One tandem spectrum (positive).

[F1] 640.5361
71.0855 [25][C5H11+]  85.1012 [20][C6H13+]  89.0597 [100]  95.0855 [18][C7H11+]  97.0648 [29][C6H9O+]
97.1012 [17][C7H13+]  99.0440 [21][C5H7O2+]  109.1011 [18][C8H13+]  113.0597 [16][C6H9O2+]  123.0804 [21]
133.0859 [64]  177.1122 [20]  202.0777 [23]  283.2633 [19][C18H35O2+]
-> Tentatively CCCCCCCCCCCCCCCCCCOCCOCCOCCOCCOCCOCCOCCOCCO or a related isomer (C34H70O9, [M+NH4]+). Confidence 0.51. RT 774 s.
Candidates for C34H70O9 [M+NH4]+, with the chance of each: 20% CCCCCCCCCCCCCCCCCCOCCOCCOCCOCCOCCOCCOCCOCCO | 80% something else

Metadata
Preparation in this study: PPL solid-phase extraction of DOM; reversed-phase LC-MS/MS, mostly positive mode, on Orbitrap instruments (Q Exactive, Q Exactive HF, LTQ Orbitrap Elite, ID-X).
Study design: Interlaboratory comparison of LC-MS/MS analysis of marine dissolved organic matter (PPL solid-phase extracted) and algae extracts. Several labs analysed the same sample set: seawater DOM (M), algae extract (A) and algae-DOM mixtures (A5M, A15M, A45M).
Method: laboratory 19
Run type: pooled QC
Title: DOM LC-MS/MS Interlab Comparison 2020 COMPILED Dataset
